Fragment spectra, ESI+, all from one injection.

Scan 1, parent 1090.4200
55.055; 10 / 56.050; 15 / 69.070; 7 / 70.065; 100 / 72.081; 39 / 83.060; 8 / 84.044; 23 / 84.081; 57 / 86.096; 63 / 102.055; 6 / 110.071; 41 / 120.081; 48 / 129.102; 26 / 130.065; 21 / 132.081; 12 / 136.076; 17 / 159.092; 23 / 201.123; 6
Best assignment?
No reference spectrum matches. Formula: undetermined. Low-mass fragments fit 159.092 C10H11N2+, 136.076 C8H10NO+, 132.081 C9H10N+, 130.065 C9H8N+, 129.102 C6H13N2O+, 120.081 C8H10N+, 110.071 C5H8N3+, 102.055 C4H8NO2+, 86.096 C5H12N+, 84.081 C5H10N+, 84.044 C4H6NO+, 83.060 C4H7N2+, 72.081 C4H10N+, 70.065 C4H8N+, 69.070 C5H9+, 56.050 C3H6N+, 55.055 C4H7+. Commonly read as 159.092 (tryptophan immonium), 136.076 (tyrosine immonium), 130.065 (indole methylene), though other structures fit. tR 291 s.

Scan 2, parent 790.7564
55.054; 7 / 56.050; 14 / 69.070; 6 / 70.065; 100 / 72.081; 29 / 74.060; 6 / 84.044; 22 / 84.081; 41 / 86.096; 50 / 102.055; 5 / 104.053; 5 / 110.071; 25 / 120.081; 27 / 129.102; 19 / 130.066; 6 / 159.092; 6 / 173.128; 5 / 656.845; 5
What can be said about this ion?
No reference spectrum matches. Formula: undetermined. Low-mass fragments fit 159.092 C10H11N2+, 129.102 C6H13N2O+, 120.081 C8H10N+, 110.071 C5H8N3+, 86.096 C5H12N+, 84.081 C5H10N+, 84.044 C4H6NO+, 74.060 C3H8NO+, 72.081 C4H10N+, 70.065 C4H8N+, 69.070 C5H9+, 56.050 C3H6N+, 55.054 C4H7+. Commonly read as 120.081 (phenylalanine immonium), 110.071 (histidine immonium), 86.096 (leucine or isoleucine immonium), though other structures fit. tR 294 s.

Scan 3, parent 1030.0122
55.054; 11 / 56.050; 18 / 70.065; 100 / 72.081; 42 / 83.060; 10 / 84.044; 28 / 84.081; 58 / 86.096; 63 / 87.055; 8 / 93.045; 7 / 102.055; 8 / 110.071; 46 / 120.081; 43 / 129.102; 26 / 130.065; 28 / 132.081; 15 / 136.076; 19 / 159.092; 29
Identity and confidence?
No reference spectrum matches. Formula: undetermined. Low-mass fragments fit 159.092 C10H11N2+, 136.076 C8H10NO+, 132.081 C9H10N+, 130.065 C9H8N+, 129.102 C6H13N2O+, 120.081 C8H10N+, 110.071 C5H8N3+, 102.055 C4H8NO2+, 93.045 C5H5N2+, 87.055 C3H7N2O+, 86.096 C5H12N+, 84.081 C5H10N+, 84.044 C4H6NO+, 83.060 C4H7N2+, 72.081 C4H10N+, 70.065 C4H8N+, 56.050 C3H6N+, 55.054 C4H7+. Commonly read as 159.092 (tryptophan immonium), 136.076 (tyrosine immonium), 130.065 (indole methylene), though other structures fit. tR 289 s.

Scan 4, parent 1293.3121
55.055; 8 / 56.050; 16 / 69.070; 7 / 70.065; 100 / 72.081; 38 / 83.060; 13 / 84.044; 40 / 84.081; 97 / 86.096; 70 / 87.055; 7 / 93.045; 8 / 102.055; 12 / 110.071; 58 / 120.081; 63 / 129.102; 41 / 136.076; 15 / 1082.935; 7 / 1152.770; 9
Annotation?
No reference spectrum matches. Formula: undetermined. Low-mass fragments fit 129.102 C6H13N2O+, 120.081 C8H10N+, 110.071 C5H8N3+, 102.055 C4H8NO2+, 93.045 C5H5N2+, 87.055 C3H7N2O+, 86.096 C5H12N+, 84.081 C5H10N+, 84.044 C4H6NO+, 83.060 C4H7N2+, 72.081 C4H10N+, 70.065 C4H8N+, 69.070 C5H9+, 56.050 C3H6N+, 55.055 C4H7+. Commonly read as 120.081 (phenylalanine immonium), 110.071 (histidine immonium), 86.096 (leucine or isoleucine immonium), though other structures fit. tR 293 s.

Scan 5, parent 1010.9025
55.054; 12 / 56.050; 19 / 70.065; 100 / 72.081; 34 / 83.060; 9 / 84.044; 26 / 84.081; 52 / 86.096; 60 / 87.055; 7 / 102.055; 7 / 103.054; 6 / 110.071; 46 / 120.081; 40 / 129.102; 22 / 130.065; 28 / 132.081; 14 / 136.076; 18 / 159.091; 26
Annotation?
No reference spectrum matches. Formula: undetermined. Low-mass fragments fit 159.091 C10H11N2+, 136.076 C8H10NO+, 132.081 C9H10N+, 130.065 C9H8N+, 129.102 C6H13N2O+, 120.081 C8H10N+, 110.071 C5H8N3+, 103.054 C8H7+, 102.055 C4H8NO2+, 87.055 C3H7N2O+, 86.096 C5H12N+, 84.081 C5H10N+, 84.044 C4H6NO+, 83.060 C4H7N2+, 72.081 C4H10N+, 70.065 C4H8N+, 56.050 C3H6N+, 55.054 C4H7+. Commonly read as 159.091 (tryptophan immonium), 136.076 (tyrosine immonium), 130.065 (indole methylene), though other structures fit. tR 288 s.

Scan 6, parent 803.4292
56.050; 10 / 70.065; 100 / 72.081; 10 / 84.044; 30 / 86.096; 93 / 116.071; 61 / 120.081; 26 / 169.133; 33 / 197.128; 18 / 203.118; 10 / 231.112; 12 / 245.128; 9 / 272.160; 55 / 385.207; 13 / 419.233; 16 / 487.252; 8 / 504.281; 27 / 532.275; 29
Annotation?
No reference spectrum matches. Formula: undetermined. Low-mass fragments fit 169.133 C9H17N2O+, 120.081 C8H10N+, 116.071 C5H10NO2+, 86.096 C5H12N+, 84.044 C4H6NO+, 72.081 C4H10N+, 70.065 C4H8N+, 56.050 C3H6N+. Commonly read as 120.081 (phenylalanine immonium), 86.096 (leucine or isoleucine immonium), 84.044 (glutamate or glutamine fragment), though other structures fit. tR 282 s.

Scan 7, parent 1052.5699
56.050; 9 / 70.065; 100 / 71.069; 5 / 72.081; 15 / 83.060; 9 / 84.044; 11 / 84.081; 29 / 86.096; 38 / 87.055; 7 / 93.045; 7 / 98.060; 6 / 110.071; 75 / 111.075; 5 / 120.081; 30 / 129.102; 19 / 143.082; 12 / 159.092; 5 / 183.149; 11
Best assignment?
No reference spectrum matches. Formula: undetermined. Low-mass fragments fit 159.092 C10H11N2+, 143.082 C6H11N2O2+, 129.102 C6H13N2O+, 120.081 C8H10N+, 110.071 C5H8N3+, 98.060 C5H8NO+, 93.045 C5H5N2+, 87.055 C3H7N2O+, 86.096 C5H12N+, 84.081 C5H10N+, 84.044 C4H6NO+, 83.060 C4H7N2+, 72.081 C4H10N+, 70.065 C4H8N+, 56.050 C3H6N+. Commonly read as 120.081 (phenylalanine immonium), 110.071 (histidine immonium), 86.096 (leucine or isoleucine immonium), though other structures fit. tR 290 s.

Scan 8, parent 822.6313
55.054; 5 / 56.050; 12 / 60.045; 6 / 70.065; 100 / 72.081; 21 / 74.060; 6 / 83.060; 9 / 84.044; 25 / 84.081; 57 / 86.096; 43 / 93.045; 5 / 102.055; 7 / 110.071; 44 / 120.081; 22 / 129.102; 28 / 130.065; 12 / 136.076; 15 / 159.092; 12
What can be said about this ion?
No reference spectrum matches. Formula: undetermined. Low-mass fragments fit 159.092 C10H11N2+, 136.076 C8H10NO+, 130.065 C9H8N+, 129.102 C6H13N2O+, 120.081 C8H10N+, 110.071 C5H8N3+, 102.055 C4H8NO2+, 93.045 C5H5N2+, 86.096 C5H12N+, 84.081 C5H10N+, 84.044 C4H6NO+, 83.060 C4H7N2+, 74.060 C3H8NO+, 72.081 C4H10N+, 70.065 C4H8N+, 60.045 C2H6NO+, 56.050 C3H6N+, 55.054 C4H7+. Commonly read as 120.081 (phenylalanine immonium), 110.071 (histidine immonium), 86.096 (leucine or isoleucine immonium), though other structures fit. tR 292 s.

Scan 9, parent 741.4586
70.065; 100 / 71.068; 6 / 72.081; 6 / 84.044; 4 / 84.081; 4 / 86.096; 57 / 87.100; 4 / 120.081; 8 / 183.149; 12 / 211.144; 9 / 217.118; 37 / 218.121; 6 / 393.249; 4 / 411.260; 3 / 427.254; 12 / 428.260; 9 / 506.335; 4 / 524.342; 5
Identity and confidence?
Ion C35H62N7O10+, likely [M+H]+ of C35H61N7O10; structure open. What was isolated is the M+1 isotope of that ion. tR 282 s.

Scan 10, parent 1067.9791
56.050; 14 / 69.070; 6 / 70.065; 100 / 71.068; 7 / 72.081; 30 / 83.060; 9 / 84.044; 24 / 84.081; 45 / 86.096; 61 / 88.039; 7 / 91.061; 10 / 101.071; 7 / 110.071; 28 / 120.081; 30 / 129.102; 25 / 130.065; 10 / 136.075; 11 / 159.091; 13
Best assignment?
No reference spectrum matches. Formula: undetermined. Low-mass fragments fit 159.091 C10H11N2+, 136.075 C8H10NO+, 130.065 C9H8N+, 129.102 C6H13N2O+, 120.081 C8H10N+, 110.071 C5H8N3+, 101.071 C4H9N2O+, 88.039 C3H6NO2+, 86.096 C5H12N+, 84.081 C5H10N+, 84.044 C4H6NO+, 83.060 C4H7N2+, 72.081 C4H10N+, 70.065 C4H8N+, 69.070 C5H9+, 56.050 C3H6N+. Commonly read as 120.081 (phenylalanine immonium), 110.071 (histidine immonium), 86.096 (leucine or isoleucine immonium), though other structures fit. tR 291 s.

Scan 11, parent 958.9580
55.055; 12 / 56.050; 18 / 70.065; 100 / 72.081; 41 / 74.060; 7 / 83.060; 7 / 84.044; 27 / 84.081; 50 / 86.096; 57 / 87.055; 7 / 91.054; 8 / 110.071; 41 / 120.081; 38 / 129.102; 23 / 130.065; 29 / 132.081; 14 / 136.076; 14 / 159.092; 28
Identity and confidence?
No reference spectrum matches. Formula: undetermined. Low-mass fragments fit 159.092 C10H11N2+, 136.076 C8H10NO+, 132.081 C9H10N+, 130.065 C9H8N+, 129.102 C6H13N2O+, 120.081 C8H10N+, 110.071 C5H8N3+, 91.054 C7H7+, 87.055 C3H7N2O+, 86.096 C5H12N+, 84.081 C5H10N+, 84.044 C4H6NO+, 83.060 C4H7N2+, 74.060 C3H8NO+, 72.081 C4H10N+, 70.065 C4H8N+, 56.050 C3H6N+, 55.055 C4H7+. Commonly read as 159.092 (tryptophan immonium), 130.065 (indole methylene), 120.081 (phenylalanine immonium), though other structures fit. tR 290 s.

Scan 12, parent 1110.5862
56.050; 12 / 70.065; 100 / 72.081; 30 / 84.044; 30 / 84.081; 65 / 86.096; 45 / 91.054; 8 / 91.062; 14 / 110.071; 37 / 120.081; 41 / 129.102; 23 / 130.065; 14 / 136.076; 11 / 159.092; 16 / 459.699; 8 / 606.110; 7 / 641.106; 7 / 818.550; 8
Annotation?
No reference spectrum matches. Formula: undetermined. Low-mass fragments fit 159.092 C10H11N2+, 136.076 C8H10NO+, 130.065 C9H8N+, 129.102 C6H13N2O+, 120.081 C8H10N+, 110.071 C5H8N3+, 91.054 C7H7+, 86.096 C5H12N+, 84.081 C5H10N+, 84.044 C4H6NO+, 72.081 C4H10N+, 70.065 C4H8N+, 56.050 C3H6N+. Commonly read as 159.092 (tryptophan immonium), 120.081 (phenylalanine immonium), 110.071 (histidine immonium), though other structures fit. tR 290 s.

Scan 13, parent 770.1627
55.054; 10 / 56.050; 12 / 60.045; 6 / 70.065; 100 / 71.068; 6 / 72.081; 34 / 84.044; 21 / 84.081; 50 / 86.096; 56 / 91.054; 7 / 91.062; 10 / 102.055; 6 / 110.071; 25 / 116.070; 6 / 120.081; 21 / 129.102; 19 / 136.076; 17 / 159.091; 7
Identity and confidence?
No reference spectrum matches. Formula: undetermined. Low-mass fragments fit 159.091 C10H11N2+, 136.076 C8H10NO+, 129.102 C6H13N2O+, 120.081 C8H10N+, 116.070 C5H10NO2+, 110.071 C5H8N3+, 102.055 C4H8NO2+, 91.054 C7H7+, 86.096 C5H12N+, 84.081 C5H10N+, 84.044 C4H6NO+, 72.081 C4H10N+, 70.065 C4H8N+, 60.045 C2H6NO+, 56.050 C3H6N+, 55.054 C4H7+. Commonly read as 136.076 (tyrosine immonium), 120.081 (phenylalanine immonium), 110.071 (histidine immonium), though other structures fit. tR 293 s.

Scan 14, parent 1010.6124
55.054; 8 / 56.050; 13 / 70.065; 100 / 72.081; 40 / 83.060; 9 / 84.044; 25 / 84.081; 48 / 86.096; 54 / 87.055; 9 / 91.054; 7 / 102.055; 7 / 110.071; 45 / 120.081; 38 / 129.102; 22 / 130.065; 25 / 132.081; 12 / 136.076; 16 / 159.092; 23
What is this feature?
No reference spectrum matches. Formula: undetermined. Low-mass fragments fit 159.092 C10H11N2+, 136.076 C8H10NO+, 132.081 C9H10N+, 130.065 C9H8N+, 129.102 C6H13N2O+, 120.081 C8H10N+, 110.071 C5H8N3+, 102.055 C4H8NO2+, 91.054 C7H7+, 87.055 C3H7N2O+, 86.096 C5H12N+, 84.081 C5H10N+, 84.044 C4H6NO+, 83.060 C4H7N2+, 72.081 C4H10N+, 70.065 C4H8N+, 56.050 C3H6N+, 55.054 C4H7+. Commonly read as 159.092 (tryptophan immonium), 136.076 (tyrosine immonium), 130.065 (indole methylene), though other structures fit. tR 290 s.

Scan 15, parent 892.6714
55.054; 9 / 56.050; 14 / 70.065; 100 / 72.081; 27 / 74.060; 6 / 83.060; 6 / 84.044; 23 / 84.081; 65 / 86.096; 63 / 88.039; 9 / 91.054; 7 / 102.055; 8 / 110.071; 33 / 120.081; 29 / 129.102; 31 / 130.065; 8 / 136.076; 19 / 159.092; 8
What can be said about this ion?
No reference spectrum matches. Formula: undetermined. Low-mass fragments fit 159.092 C10H11N2+, 136.076 C8H10NO+, 130.065 C9H8N+, 129.102 C6H13N2O+, 120.081 C8H10N+, 110.071 C5H8N3+, 102.055 C4H8NO2+, 91.054 C7H7+, 88.039 C3H6NO2+, 86.096 C5H12N+, 84.081 C5H10N+, 84.044 C4H6NO+, 83.060 C4H7N2+, 74.060 C3H8NO+, 72.081 C4H10N+, 70.065 C4H8N+, 56.050 C3H6N+, 55.054 C4H7+. Commonly read as 136.076 (tyrosine immonium), 120.081 (phenylalanine immonium), 110.071 (histidine immonium), though other structures fit. tR 294 s.

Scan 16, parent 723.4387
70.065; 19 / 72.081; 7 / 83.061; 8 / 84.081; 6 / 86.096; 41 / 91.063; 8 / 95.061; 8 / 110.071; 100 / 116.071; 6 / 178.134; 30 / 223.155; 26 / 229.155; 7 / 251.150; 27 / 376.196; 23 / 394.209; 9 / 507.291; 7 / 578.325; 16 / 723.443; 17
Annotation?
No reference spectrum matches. Formula candidates: C33H63N4O13+, score 0.10. Low-mass fragments fit 116.071 C5H10NO2+, 110.071 C5H8N3+, 95.061 C5H7N2+, 86.096 C5H12N+, 84.081 C5H10N+, 83.061 C4H7N2+, 72.081 C4H10N+, 70.065 C4H8N+. Commonly read as 110.071 (histidine immonium), 86.096 (leucine or isoleucine immonium), 70.065 (proline immonium), though other structures fit. tR 288 s.

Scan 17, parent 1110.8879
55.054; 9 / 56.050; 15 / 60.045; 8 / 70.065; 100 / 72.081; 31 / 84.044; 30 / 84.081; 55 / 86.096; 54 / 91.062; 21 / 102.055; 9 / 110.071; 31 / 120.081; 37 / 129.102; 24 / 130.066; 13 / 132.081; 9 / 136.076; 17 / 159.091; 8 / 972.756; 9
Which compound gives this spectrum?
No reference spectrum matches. Formula: undetermined. Low-mass fragments fit 159.091 C10H11N2+, 136.076 C8H10NO+, 132.081 C9H10N+, 129.102 C6H13N2O+, 120.081 C8H10N+, 110.071 C5H8N3+, 102.055 C4H8NO2+, 86.096 C5H12N+, 84.081 C5H10N+, 84.044 C4H6NO+, 72.081 C4H10N+, 70.065 C4H8N+, 60.045 C2H6NO+, 56.050 C3H6N+, 55.054 C4H7+. Commonly read as 136.076 (tyrosine immonium), 120.081 (phenylalanine immonium), 110.071 (histidine immonium), though other structures fit. tR 290 s.

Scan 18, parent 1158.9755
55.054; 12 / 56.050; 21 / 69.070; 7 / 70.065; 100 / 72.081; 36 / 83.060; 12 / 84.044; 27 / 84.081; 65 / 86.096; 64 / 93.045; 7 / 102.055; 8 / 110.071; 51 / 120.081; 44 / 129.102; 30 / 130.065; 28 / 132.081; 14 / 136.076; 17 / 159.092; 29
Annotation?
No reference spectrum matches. Formula: undetermined. Low-mass fragments fit 159.092 C10H11N2+, 136.076 C8H10NO+, 132.081 C9H10N+, 130.065 C9H8N+, 129.102 C6H13N2O+, 120.081 C8H10N+, 110.071 C5H8N3+, 102.055 C4H8NO2+, 93.045 C5H5N2+, 86.096 C5H12N+, 84.081 C5H10N+, 84.044 C4H6NO+, 83.060 C4H7N2+, 72.081 C4H10N+, 70.065 C4H8N+, 69.070 C5H9+, 56.050 C3H6N+, 55.054 C4H7+. Commonly read as 159.092 (tryptophan immonium), 136.076 (tyrosine immonium), 130.065 (indole methylene), though other structures fit. tR 290 s.

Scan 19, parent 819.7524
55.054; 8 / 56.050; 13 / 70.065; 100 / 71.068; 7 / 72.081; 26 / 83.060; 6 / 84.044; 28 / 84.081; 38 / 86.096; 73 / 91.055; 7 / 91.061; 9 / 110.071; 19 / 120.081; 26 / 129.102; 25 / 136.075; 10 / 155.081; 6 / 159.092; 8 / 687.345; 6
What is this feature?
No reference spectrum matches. Formula: undetermined. Low-mass fragments fit 159.092 C10H11N2+, 155.081 C7H11N2O2+, 136.075 C8H10NO+, 129.102 C6H13N2O+, 120.081 C8H10N+, 110.071 C5H8N3+, 91.055 C7H7+, 86.096 C5H12N+, 84.081 C5H10N+, 84.044 C4H6NO+, 83.060 C4H7N2+, 72.081 C4H10N+, 70.065 C4H8N+, 56.050 C3H6N+, 55.054 C4H7+. Commonly read as 120.081 (phenylalanine immonium), 110.071 (histidine immonium), 86.096 (leucine or isoleucine immonium), though other structures fit. tR 291 s.

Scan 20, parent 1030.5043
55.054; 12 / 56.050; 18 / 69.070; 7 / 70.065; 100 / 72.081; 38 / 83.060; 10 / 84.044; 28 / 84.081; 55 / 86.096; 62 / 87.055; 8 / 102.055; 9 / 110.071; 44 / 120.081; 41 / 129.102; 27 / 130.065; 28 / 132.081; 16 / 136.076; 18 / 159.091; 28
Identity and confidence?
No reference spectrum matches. Formula: undetermined. Low-mass fragments fit 159.091 C10H11N2+, 136.076 C8H10NO+, 132.081 C9H10N+, 130.065 C9H8N+, 129.102 C6H13N2O+, 120.081 C8H10N+, 110.071 C5H8N3+, 102.055 C4H8NO2+, 87.055 C3H7N2O+, 86.096 C5H12N+, 84.081 C5H10N+, 84.044 C4H6NO+, 83.060 C4H7N2+, 72.081 C4H10N+, 70.065 C4H8N+, 69.070 C5H9+, 56.050 C3H6N+, 55.054 C4H7+. Commonly read as 159.091 (tryptophan immonium), 136.076 (tyrosine immonium), 130.065 (indole methylene), though other structures fit. tR 289 s.

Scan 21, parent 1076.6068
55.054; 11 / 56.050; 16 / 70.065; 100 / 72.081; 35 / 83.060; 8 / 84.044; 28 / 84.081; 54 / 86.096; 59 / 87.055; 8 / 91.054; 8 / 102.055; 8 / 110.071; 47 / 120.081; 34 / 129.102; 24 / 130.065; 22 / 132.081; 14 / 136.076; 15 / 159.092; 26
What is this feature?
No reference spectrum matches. Formula: undetermined. Low-mass fragments fit 159.092 C10H11N2+, 136.076 C8H10NO+, 132.081 C9H10N+, 130.065 C9H8N+, 129.102 C6H13N2O+, 120.081 C8H10N+, 110.071 C5H8N3+, 102.055 C4H8NO2+, 91.054 C7H7+, 87.055 C3H7N2O+, 86.096 C5H12N+, 84.081 C5H10N+, 84.044 C4H6NO+, 83.060 C4H7N2+, 72.081 C4H10N+, 70.065 C4H8N+, 56.050 C3H6N+, 55.054 C4H7+. Commonly read as 159.092 (tryptophan immonium), 136.076 (tyrosine immonium), 130.065 (indole methylene), though other structures fit. tR 291 s.

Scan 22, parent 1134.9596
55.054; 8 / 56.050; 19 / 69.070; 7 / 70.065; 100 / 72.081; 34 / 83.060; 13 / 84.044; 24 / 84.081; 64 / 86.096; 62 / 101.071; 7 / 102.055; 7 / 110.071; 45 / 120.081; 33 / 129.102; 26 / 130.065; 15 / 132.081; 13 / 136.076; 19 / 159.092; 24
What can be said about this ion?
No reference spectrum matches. Formula: undetermined. Low-mass fragments fit 159.092 C10H11N2+, 136.076 C8H10NO+, 132.081 C9H10N+, 130.065 C9H8N+, 129.102 C6H13N2O+, 120.081 C8H10N+, 110.071 C5H8N3+, 102.055 C4H8NO2+, 101.071 C4H9N2O+, 86.096 C5H12N+, 84.081 C5H10N+, 84.044 C4H6NO+, 83.060 C4H7N2+, 72.081 C4H10N+, 70.065 C4H8N+, 69.070 C5H9+, 56.050 C3H6N+, 55.054 C4H7+. Commonly read as 159.092 (tryptophan immonium), 136.076 (tyrosine immonium), 130.065 (indole methylene), though other structures fit. tR 292 s.

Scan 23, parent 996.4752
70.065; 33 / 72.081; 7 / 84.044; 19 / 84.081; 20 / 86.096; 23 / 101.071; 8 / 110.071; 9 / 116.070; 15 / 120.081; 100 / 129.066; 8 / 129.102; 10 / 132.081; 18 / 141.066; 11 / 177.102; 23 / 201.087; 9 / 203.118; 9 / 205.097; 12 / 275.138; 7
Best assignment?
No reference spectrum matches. Formula: undetermined. Low-mass fragments fit 141.066 C6H9N2O2+, 132.081 C9H10N+, 129.102 C6H13N2O+, 129.066 C5H9N2O2+, 120.081 C8H10N+, 116.070 C5H10NO2+, 110.071 C5H8N3+, 101.071 C4H9N2O+, 86.096 C5H12N+, 84.081 C5H10N+, 84.044 C4H6NO+, 72.081 C4H10N+, 70.065 C4H8N+. Commonly read as 120.081 (phenylalanine immonium), 86.096 (leucine or isoleucine immonium), 84.081 (lysine or pipecolate immonium), though other structures fit. tR 283 s.

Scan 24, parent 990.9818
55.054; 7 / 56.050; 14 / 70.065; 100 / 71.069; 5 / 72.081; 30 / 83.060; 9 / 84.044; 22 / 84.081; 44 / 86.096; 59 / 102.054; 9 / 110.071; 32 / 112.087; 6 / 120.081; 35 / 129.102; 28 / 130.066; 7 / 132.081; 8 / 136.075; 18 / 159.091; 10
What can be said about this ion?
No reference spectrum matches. Formula: undetermined. Low-mass fragments fit 159.091 C10H11N2+, 136.075 C8H10NO+, 132.081 C9H10N+, 130.066 C9H8N+, 129.102 C6H13N2O+, 120.081 C8H10N+, 112.087 C5H10N3+, 110.071 C5H8N3+, 102.054 C4H8NO2+, 86.096 C5H12N+, 84.081 C5H10N+, 84.044 C4H6NO+, 83.060 C4H7N2+, 72.081 C4H10N+, 70.065 C4H8N+, 56.050 C3H6N+, 55.054 C4H7+. Commonly read as 136.075 (tyrosine immonium), 120.081 (phenylalanine immonium), 110.071 (histidine immonium), though other structures fit. tR 289 s.

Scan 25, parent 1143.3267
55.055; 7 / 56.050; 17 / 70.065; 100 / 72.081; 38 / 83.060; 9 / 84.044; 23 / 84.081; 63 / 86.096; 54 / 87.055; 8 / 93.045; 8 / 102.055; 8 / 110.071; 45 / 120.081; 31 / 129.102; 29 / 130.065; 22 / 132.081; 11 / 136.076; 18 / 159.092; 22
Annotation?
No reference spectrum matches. Formula: undetermined. Low-mass fragments fit 159.092 C10H11N2+, 136.076 C8H10NO+, 132.081 C9H10N+, 130.065 C9H8N+, 129.102 C6H13N2O+, 120.081 C8H10N+, 110.071 C5H8N3+, 102.055 C4H8NO2+, 93.045 C5H5N2+, 87.055 C3H7N2O+, 86.096 C5H12N+, 84.081 C5H10N+, 84.044 C4H6NO+, 83.060 C4H7N2+, 72.081 C4H10N+, 70.065 C4H8N+, 56.050 C3H6N+, 55.055 C4H7+. Commonly read as 159.092 (tryptophan immonium), 136.076 (tyrosine immonium), 130.065 (indole methylene), though other structures fit. tR 289 s.

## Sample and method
Source: Mus musculus
Mass spectrometer: Q Exactive
Study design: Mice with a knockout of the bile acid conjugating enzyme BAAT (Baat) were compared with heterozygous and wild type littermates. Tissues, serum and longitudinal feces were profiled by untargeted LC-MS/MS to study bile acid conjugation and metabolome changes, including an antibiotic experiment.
Sample metadata: genotype: Baat knockout; extract: 70% methanol; material: feces
Dataset: BAAT knockout mouse metabolome
Repository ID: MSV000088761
